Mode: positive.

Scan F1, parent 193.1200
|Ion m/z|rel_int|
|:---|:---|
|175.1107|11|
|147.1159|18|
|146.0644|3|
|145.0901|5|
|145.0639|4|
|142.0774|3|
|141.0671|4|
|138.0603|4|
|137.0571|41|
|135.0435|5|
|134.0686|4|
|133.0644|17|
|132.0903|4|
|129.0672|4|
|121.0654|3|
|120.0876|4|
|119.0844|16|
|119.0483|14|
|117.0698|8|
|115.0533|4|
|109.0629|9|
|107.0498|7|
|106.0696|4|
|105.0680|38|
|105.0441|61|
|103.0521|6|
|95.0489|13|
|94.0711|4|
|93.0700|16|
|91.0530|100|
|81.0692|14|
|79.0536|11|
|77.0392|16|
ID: Neutral losses: C4H8 to 137.0571. Small ions: 147.1159 C11H15+, 117.0698 C9H9+, 81.0692 C6H9+, 79.0536 C6H7+. No confident formula. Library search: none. RT = 5.9 min

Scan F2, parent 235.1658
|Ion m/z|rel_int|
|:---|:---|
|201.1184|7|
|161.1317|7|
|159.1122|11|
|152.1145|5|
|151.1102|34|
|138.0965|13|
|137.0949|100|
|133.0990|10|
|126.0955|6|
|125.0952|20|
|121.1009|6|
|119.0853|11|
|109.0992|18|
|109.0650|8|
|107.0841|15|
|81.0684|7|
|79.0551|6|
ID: Small ions: 161.1317 C12H17+. No confident formula. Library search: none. RT = 5.9 min

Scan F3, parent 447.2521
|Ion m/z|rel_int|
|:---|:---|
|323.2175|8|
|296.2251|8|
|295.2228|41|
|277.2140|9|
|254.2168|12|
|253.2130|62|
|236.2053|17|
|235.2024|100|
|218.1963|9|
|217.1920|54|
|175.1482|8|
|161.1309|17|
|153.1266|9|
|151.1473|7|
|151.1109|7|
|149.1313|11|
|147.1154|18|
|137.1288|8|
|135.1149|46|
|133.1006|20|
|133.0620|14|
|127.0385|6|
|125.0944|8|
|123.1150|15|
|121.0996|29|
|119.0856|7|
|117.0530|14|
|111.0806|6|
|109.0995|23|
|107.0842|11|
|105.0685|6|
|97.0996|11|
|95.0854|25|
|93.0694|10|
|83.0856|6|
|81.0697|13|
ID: Small ions: 151.1473 C11H19+, 133.1006 C10H13+, 119.0856 C9H11+, 111.0806 C7H11O+, 95.0854 C7H11+, 93.0694 C7H9+, 83.0856 C6H11+, 81.0697 C6H9+. No confident formula. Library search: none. RT = 6.0 min

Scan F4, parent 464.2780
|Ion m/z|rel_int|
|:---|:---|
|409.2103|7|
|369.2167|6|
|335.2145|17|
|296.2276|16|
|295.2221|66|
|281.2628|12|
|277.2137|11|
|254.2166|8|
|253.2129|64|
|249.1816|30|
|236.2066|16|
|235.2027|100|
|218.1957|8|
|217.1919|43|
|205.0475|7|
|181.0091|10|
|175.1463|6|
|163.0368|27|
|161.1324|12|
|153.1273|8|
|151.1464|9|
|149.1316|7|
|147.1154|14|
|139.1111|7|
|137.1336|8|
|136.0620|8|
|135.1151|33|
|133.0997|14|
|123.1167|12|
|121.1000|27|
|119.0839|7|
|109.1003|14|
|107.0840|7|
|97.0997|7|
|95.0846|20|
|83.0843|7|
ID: Small ions: 161.1324 C12H17+, 149.1316 C11H17+, 123.1167 C9H15+, 109.1003 C8H13+, 95.0846 C7H11+. No confident formula. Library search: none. RT = 6.0 min

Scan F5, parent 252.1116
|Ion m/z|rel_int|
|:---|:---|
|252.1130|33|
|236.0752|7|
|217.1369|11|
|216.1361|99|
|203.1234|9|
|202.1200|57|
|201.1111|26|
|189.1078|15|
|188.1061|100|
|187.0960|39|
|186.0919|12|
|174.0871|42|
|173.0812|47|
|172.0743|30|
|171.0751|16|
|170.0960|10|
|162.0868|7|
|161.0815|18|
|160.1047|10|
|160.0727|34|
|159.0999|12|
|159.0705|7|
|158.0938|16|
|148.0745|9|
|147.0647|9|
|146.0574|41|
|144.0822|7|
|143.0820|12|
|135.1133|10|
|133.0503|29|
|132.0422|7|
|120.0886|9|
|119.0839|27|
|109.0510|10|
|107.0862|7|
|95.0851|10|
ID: Small ions: 170.0960 C12H12N+, 107.0862 C8H11+, 95.0851 C7H11+. No confident formula. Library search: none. RT = 6.0 min

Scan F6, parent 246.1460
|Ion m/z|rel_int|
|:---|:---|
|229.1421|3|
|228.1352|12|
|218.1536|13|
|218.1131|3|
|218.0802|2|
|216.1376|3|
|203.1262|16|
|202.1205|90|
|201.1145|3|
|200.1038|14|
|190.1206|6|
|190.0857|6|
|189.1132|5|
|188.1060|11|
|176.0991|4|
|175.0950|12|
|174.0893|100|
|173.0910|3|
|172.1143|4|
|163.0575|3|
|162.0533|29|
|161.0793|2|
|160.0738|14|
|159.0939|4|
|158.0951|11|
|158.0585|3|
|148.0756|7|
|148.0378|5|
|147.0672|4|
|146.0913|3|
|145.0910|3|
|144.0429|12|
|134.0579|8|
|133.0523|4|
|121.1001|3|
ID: Neutral losses: H2O to 228.1352, C2H6O to 200.1038. No confident formula. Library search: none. RT = 6.1 min

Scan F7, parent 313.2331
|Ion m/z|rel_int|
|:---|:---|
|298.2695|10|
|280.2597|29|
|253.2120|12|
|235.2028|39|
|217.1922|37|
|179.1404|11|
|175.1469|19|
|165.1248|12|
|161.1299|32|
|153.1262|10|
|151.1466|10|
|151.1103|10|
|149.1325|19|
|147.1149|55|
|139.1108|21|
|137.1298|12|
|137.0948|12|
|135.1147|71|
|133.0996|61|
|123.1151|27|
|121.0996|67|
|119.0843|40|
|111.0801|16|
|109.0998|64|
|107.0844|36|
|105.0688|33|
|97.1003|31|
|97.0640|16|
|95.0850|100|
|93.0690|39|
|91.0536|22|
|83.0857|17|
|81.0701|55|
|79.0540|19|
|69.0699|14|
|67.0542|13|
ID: Neutral losses: C2H4O2 to 253.2120. Small ions: 97.1003 C7H13+, 95.0850 C7H11+, 93.0690 C7H9+, 91.0536 C7H7+, 83.0857 C6H11+, 81.0701 C6H9+, 79.0540 C6H7+, 69.0699 C5H9+, 67.0542 C5H7+. Possible markers: 91.0536 (benzyl or tropylium). No confident formula. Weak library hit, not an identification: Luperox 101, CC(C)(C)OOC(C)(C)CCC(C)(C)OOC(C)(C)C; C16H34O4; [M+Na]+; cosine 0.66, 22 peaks. RT = 6.2 min

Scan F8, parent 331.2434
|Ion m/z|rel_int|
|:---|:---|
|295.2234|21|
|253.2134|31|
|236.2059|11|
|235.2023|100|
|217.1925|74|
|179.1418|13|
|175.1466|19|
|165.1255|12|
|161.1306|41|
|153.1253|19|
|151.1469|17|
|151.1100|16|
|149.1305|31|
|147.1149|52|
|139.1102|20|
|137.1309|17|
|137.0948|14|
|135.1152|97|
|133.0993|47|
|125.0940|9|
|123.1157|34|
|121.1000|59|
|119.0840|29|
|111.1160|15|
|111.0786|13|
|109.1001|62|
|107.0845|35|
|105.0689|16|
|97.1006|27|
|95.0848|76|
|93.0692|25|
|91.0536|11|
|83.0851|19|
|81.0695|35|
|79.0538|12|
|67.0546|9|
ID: Neutral losses: 2 H2O to 295.2234. Small ions: 111.1160 C8H15+, 97.1006 C7H13+, 95.0848 C7H11+, 93.0692 C7H9+, 91.0536 C7H7+, 83.0851 C6H11+, 81.0695 C6H9+, 79.0538 C6H7+, 67.0546 C5H7+. No confident formula. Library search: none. RT = 6.2 min

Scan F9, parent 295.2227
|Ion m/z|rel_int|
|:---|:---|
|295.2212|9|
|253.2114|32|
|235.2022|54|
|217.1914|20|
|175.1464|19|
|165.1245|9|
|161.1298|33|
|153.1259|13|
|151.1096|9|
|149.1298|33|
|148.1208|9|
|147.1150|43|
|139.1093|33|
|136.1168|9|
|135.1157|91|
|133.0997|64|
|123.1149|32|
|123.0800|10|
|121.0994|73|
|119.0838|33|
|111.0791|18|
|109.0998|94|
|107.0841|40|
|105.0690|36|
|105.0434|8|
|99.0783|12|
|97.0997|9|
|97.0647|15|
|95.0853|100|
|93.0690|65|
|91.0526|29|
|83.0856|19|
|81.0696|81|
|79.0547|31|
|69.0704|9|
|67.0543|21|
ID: Neutral losses: C2H2O to 253.2114, C2H4O2 to 235.2022. Small ions: 95.0853 C7H11+, 93.0690 C7H9+, 83.0856 C6H11+, 81.0696 C6H9+, 79.0547 C6H7+, 69.0704 C5H9+, 67.0543 C5H7+. No confident formula. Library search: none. RT = 6.2 min

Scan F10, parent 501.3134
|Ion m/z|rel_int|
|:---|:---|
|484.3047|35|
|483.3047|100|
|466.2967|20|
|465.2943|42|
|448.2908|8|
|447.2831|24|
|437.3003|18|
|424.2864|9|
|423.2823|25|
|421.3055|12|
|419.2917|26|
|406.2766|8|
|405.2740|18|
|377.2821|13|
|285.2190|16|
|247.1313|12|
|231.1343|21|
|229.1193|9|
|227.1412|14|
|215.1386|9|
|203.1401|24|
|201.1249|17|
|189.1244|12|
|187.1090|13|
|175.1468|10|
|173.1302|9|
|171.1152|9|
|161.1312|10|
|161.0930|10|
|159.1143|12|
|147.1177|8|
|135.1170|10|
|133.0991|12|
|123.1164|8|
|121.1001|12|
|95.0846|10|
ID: Neutral losses: 3 H2O to 447.2831. Small ions: 147.1177 C11H15+, 135.1170 C10H15+, 123.1164 C9H15+. No confident formula. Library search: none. RT = 6.4 min

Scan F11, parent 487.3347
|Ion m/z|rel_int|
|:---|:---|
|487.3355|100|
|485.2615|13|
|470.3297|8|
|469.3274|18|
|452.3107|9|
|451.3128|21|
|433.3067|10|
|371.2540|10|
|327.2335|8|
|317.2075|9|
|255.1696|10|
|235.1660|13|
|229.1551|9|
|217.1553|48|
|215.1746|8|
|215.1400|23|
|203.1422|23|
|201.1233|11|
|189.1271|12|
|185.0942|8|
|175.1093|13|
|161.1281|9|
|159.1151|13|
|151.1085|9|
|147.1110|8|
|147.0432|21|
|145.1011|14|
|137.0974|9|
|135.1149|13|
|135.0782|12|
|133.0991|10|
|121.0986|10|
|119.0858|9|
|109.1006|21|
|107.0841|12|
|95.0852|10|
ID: Neutral losses: 2 H2O to 451.3128. Small ions: 145.1011 C11H13+, 119.0858 C9H11+, 109.1006 C8H13+, 95.0852 C7H11+. No confident formula. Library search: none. RT = 6.4 min

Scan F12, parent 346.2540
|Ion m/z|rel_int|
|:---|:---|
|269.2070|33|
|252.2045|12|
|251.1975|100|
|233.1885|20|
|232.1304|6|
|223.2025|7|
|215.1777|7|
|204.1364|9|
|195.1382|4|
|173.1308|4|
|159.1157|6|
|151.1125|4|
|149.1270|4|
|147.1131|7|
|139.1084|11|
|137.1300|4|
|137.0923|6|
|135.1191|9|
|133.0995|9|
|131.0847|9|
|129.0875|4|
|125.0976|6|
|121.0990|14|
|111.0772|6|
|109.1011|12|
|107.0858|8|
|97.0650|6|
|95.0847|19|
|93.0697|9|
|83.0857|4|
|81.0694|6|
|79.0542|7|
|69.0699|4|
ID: Small ions: 131.0847 C10H11+, 109.1011 C8H13+, 107.0858 C8H11+, 97.0650 C6H9O+, 95.0847 C7H11+, 93.0697 C7H9+, 81.0694 C6H9+, 79.0542 C6H7+. No confident formula. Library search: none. RT = 6.4 min

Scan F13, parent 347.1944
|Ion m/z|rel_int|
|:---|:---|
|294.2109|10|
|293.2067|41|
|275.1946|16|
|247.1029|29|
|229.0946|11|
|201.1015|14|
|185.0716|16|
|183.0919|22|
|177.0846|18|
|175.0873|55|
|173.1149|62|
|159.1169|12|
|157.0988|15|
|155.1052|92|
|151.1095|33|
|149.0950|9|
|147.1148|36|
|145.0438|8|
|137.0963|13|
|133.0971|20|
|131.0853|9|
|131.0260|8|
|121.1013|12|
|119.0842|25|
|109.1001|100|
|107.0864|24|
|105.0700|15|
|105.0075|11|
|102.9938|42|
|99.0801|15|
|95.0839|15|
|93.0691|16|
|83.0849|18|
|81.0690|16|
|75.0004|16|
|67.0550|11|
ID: Small ions: 159.1169 C12H15+, 137.0963 C9H13O+, 133.0971 C5H13N2O2+, 131.0853 C10H11+, 121.1013 C9H13+, 107.0864 C8H11+, 105.0700 C8H9+, 93.0691 C7H9+, 83.0849 C6H11+, 81.0690 C6H9+, 67.0550 C5H7+. No confident formula. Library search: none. RT = 6.5 min

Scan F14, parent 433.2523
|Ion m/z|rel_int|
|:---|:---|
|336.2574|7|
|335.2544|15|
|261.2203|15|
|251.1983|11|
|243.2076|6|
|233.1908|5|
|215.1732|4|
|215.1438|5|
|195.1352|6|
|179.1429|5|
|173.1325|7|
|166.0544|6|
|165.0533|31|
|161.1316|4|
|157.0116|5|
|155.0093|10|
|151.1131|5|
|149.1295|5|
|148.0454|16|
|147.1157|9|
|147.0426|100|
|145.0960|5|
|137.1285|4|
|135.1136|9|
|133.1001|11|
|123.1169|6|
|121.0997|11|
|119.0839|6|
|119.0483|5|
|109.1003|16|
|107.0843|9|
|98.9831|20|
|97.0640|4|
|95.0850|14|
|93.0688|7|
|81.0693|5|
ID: Small ions: 173.1325 C13H17+, 123.1169 C9H15+, 109.1003 C8H13+, 95.0850 C7H11+. No confident formula. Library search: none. RT = 6.8 min

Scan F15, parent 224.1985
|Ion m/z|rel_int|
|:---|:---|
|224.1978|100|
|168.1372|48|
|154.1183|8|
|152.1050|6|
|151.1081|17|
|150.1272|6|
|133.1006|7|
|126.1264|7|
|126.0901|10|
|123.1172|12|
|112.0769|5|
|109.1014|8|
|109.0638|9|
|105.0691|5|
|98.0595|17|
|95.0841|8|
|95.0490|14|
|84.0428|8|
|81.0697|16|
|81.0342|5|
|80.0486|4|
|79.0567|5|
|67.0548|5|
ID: Small ions: 150.1272 C10H16N+, 80.0486 C5H6N+. No confident formula. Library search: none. RT = 6.8 min

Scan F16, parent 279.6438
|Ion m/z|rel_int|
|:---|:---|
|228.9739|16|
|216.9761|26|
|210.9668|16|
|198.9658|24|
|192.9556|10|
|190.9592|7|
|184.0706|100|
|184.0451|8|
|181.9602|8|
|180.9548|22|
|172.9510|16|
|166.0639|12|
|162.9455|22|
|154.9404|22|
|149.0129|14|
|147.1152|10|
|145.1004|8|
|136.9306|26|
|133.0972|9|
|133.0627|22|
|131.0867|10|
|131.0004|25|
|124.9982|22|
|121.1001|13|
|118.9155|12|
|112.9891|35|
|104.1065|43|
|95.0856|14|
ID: No confident formula. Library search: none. RT = 6.8 min

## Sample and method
Source given for the study: food metagenome
Mass spectrometer: maXis
Preparation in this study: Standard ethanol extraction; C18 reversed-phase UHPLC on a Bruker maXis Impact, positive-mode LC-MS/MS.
Study design: Untargeted metabolomics of diverse complex food samples, including condiments, sauces, spices and sweeteners, extracted with ethanol. The study is a survey of food chemistry with no designed group comparison.
This injection: material: sumac; extract: ethanol; method: C18 RP-UHPLC, positive mode, maXis Impact
Project: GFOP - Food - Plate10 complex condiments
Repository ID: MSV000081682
